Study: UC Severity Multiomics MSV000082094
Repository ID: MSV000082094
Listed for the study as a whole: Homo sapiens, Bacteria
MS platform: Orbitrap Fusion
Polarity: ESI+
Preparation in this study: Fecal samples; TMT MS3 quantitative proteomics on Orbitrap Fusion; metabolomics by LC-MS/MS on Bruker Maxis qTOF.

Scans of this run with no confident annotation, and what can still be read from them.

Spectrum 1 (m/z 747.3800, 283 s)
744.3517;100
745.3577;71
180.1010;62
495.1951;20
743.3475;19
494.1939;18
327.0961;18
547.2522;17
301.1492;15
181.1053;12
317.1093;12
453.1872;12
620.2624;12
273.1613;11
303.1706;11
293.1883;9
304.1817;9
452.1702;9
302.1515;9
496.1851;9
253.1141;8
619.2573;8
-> Best ion formula, uncertain: C36H59O16+. This scan alone may not settle the call.

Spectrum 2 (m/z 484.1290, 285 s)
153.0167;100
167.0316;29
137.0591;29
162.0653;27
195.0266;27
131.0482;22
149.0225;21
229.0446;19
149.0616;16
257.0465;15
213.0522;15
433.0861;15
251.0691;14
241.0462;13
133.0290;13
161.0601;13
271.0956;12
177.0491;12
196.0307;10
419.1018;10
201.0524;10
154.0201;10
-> No confident formula. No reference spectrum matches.

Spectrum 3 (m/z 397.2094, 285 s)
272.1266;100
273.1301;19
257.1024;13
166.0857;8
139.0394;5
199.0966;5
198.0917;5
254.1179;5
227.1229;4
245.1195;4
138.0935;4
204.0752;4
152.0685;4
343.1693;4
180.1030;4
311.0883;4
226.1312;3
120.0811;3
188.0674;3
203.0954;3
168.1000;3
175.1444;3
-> Ion C23H29N2O4+, likely [M+H]+ of C23H28N2O4; structure open.
Assigned peaks: 139.0394: C7H7O3+; 166.0857: C9H12NO2+; 198.0917: C13H12NO+; 199.0966: C10H15O4+; 254.1179: C16H16NO2+; 257.1024: C15H15NO3+•; 272.1266: C16H18NO3+

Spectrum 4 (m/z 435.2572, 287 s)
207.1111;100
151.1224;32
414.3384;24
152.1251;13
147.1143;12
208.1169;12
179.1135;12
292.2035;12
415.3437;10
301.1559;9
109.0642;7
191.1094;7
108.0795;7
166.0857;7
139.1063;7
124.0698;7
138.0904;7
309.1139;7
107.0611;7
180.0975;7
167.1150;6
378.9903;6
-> By mass alone: 151.1224 C9H15N2+. No confident formula. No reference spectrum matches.

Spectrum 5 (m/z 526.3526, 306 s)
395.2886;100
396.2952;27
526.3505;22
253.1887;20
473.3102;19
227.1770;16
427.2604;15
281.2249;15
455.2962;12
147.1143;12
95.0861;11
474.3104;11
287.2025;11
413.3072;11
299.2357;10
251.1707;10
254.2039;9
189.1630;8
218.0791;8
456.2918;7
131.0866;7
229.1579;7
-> By mass alone: 95.0861 C7H11+. No confident formula. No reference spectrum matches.

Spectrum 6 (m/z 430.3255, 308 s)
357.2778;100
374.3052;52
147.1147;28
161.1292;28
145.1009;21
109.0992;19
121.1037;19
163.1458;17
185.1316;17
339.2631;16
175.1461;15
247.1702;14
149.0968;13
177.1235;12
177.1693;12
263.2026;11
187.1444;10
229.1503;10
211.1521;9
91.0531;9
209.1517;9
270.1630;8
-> Losses from the precursor: C3H9NO2 to 339.2631. By mass alone: 145.1009 C11H13+. No confident formula. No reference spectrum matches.

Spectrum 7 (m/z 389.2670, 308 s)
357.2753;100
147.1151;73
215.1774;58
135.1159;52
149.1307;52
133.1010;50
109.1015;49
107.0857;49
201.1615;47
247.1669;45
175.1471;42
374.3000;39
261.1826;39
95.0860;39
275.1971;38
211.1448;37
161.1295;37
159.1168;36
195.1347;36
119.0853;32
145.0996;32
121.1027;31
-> Composition C24H37O4+; not identified further. Likely class: Steroids and steroid derivatives.
Assigned peaks: 95.0860: C7H11+; 107.0857: C8H11+; 109.1015: C8H13+; 119.0853: C9H11+; 133.1010: C10H13+; 135.1159: C10H15+; 145.0996: C11H13+; 147.1151: C11H15+; 149.1307: C11H17+; 159.1168: C12H15+; 175.1471: C13H19+; 201.1615: C15H21+; 215.1774: C16H23+; 247.1669: C16H23O2+; 261.1826: C17H25O2+; 275.1971: C18H27O2+

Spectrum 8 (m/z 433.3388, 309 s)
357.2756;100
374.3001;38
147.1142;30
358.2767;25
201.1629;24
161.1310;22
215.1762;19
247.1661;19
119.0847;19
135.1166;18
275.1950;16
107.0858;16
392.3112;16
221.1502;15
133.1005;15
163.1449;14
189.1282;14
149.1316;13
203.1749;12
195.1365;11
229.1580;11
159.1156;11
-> Best ion formula, uncertain: C26H45N2O3+. This ion alone may not settle the call.
Assigned peaks: 107.0858: C8H11+; 119.0847: C9H11+; 133.1005: C10H13+; 135.1166: C10H15+; 149.1316: C11H17+; 159.1156: C12H15+; 161.1310: C12H17+; 195.1365: C12H19O2+; 201.1629: C15H21+; 203.1749: C10H23N2O2+; 229.1580: C16H21O+; 357.2756: C24H37O2+ (C2H8N2O lost); 392.3112: C24H42NO3+ (C2H3N lost)

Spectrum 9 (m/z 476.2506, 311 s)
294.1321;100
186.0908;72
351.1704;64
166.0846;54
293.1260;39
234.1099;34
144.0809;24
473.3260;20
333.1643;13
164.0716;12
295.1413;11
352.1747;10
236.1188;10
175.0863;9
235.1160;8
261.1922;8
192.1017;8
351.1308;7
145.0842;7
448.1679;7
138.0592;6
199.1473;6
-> By mass alone: 144.0809 C10H10N+. No confident formula. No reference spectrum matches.

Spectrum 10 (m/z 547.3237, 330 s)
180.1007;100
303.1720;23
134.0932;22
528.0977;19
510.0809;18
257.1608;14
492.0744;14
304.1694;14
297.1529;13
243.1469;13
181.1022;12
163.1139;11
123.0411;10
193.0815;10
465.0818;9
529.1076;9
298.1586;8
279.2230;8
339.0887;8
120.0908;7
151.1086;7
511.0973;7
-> Best ion formula, uncertain: C32H43N4O4+. This scan alone may not settle the call.
Assigned peaks: 123.0411: C5H5N3O+•; 180.1007: C10H14NO2+; 243.1469: C15H19N2O+; 257.1608: C11H21N4O3+; 297.1529: C13H21N4O4+; 298.1586: C22H20N+; 303.1720: C22H23O+; 304.1694: C21H22NO+

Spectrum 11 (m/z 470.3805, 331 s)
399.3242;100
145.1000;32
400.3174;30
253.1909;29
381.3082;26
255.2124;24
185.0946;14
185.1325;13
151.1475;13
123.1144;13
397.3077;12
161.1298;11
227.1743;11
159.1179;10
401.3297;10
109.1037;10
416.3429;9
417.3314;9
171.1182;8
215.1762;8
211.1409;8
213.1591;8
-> Best ion formula, uncertain: C27H52NO5+. Likely class: Steroids and steroid derivatives.
Assigned peaks: 145.1000: C11H13+; 151.1475: C11H19+; 185.0946: C13H13O+; 185.1325: C14H17+; 399.3242: C27H43O2+ (H9NO3 lost); 400.3174: C26H42NO2+ (CH10O3 lost); 417.3314: C27H45O3+ (2 H2O + NH3 lost)

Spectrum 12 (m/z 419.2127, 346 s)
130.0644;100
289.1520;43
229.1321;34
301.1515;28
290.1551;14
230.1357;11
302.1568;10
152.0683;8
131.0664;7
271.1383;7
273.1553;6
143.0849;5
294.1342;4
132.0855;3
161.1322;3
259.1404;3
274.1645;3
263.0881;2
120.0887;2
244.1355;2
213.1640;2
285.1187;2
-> Ion C25H28N3O3+, likely [M+H]+ of C25H27N3O3; structure open. What was isolated is the M+1 isotope of that ion.

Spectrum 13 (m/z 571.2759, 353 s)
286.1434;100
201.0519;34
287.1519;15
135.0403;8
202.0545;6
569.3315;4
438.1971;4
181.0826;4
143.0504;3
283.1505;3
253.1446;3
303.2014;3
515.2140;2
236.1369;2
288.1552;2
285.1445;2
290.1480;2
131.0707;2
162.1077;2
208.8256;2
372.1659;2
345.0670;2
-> Composition C34H39N2O6+; not identified further. This scan alone may not settle the call.
Assigned peaks: 135.0403: C3H7N2O4+; 286.1434: C17H20NO3+; 287.1519: C20H19N2+

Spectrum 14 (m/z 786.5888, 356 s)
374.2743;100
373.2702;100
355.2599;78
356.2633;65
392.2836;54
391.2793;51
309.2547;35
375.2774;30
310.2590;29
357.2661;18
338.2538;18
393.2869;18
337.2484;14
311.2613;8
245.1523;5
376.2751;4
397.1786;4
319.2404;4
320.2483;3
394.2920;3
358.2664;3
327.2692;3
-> Composition C48H81O8+; not identified further. What was isolated is the M+1 isotope of that ion.

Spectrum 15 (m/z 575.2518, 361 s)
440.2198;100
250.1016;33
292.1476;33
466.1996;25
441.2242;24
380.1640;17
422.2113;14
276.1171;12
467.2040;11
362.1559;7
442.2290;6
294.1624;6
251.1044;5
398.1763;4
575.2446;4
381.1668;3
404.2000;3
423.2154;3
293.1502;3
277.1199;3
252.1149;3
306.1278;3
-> Tentatively ortho-Hydroxyatorvastatin, CC(C)c1c(C(=O)Nc2ccccc2O)c(-c2ccccc2)c(-c2ccc(F)cc2)n1CCC(O)CC(O)CC(=O)O (C33H35FN2O6, [M+H]+). Likely class: Pyrroles.
Assigned peaks: 250.1016: C17H13FN+; 276.1171: C19H15FN+; 292.1476: C20H19FN+; 294.1624: C20H21FN+
Candidates for C33H35FN2O6 [M+H]+, with the chance of each: ortho-Hydroxyatorvastatin, CC(C)c1c(C(=O)Nc2ccccc2O)c(-c2ccccc2)c(-c2ccc(F)cc2)n1CCC(O)CC(O)CC(=O)O, p=0.56; para-Hydroxyatorvastatin, CC(C)c1c(C(=O)Nc2ccc(O)cc2)c(-c2ccccc2)c(-c2ccc(F)cc2)n1CCC(O)CC(O)CC(=O)O, p=0.33; CC(C)c1c(C(=O)Nc2cccc(O)c2)c(-c2ccccc2)c(-c2ccc(F)cc2)n1CCC(O)CC(O)CC(=O)O, p=0.06; not listed, p=0.05

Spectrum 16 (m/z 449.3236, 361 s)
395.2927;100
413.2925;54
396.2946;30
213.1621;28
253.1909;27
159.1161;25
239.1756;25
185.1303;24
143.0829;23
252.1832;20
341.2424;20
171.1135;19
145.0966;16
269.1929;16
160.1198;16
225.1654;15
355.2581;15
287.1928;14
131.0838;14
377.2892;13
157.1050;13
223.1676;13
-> Composition C27H45O5+; not identified further. Much of the strong signal is not assigned to this ion.

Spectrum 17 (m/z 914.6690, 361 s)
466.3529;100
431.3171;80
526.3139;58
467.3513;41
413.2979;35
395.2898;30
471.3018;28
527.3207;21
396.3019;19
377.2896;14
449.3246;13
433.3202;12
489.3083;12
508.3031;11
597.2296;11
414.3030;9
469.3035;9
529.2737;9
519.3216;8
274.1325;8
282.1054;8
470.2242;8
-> Ion C54H92NO10+, likely [2M+NH4]+ of C27H44O5; structure open. This ion alone may not settle the call.
Assigned peaks: 377.2896: C20H41O6+; 395.2898: C27H39O2+; 396.3019: C27H40O2+•; 431.3171: C30H41NO+•; 449.3246: C27H45O5+; 466.3529: C27H48NO5+; 467.3513: C31H47O3+; 471.3018: C36H39+; 489.3083: C28H43NO6+•; 508.3031: C28H44O8+•; 526.3139: C31H44NO6+; 527.3207: C28H47O9+; 529.2737: C30H41O8+

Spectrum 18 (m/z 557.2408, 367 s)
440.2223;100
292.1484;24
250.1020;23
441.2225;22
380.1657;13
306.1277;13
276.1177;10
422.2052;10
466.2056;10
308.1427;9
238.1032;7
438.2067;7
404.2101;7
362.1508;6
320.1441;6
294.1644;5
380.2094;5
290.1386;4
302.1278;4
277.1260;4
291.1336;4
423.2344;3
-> Composition C33H34FN2O5+; not identified further. Likely class: Pyrroles.
Assigned peaks: 238.1032: C16H13FN+; 250.1020: C17H13FN+; 276.1177: C19H15FN+; 292.1484: C20H19FN+; 294.1644: C20H21FN+; 380.1657: C23H23FNO3+; 441.2225: C30H30FO2+

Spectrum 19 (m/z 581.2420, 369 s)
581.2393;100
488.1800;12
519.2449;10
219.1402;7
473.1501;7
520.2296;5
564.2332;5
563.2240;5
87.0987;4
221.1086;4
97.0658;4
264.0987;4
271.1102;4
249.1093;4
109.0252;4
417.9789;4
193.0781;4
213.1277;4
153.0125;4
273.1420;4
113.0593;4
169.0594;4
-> Ion C33H35FN2NaO5+, likely [M+Na]+ of C33H35FN2O5; structure open. Likely class: Pyrroles. This ion alone may not settle the call.
Assigned peaks: 109.0252: C4H6NaO2+; 113.0593: C6H9O2+; 169.0594: C7H9N2O3+; 219.1402: C14H18FN+•; 221.1086: C12H14FN2O+; 564.2332: C33H34FN2NaO4+•; 581.2393: C33H35FN2NaO5+ (precursor)

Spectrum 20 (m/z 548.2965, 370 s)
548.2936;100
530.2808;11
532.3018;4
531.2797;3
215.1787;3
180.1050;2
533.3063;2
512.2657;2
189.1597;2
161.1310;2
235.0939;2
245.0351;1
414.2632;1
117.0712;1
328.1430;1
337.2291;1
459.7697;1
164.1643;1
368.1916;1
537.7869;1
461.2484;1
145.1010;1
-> Best ion formula, uncertain: C31H43NNaO6+. This ion alone may not settle the call.

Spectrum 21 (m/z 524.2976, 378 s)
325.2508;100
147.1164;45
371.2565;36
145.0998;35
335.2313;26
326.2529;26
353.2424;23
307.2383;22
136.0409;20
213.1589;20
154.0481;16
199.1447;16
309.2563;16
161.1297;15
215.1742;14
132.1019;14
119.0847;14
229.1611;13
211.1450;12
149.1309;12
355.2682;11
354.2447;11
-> By mass alone: 147.1164 C11H15+, 132.1019 C6H14NO2+, 119.0847 C9H11+. No confident formula. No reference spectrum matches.

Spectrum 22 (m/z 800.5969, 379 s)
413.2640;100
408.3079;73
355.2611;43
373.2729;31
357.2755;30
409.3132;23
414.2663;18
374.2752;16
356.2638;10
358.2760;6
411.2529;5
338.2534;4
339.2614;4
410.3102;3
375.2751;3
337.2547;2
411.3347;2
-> Best ion formula, uncertain: C48H82NO8+.
Assigned peaks: 338.2534: C16H36NO6+; 355.2611: C24H35O2+; 357.2755: C24H37O2+; 373.2729: C24H37O3+; 408.3079: C24H42NO4+; 411.2529: C26H35O4+; 413.2640: C26H37O4+
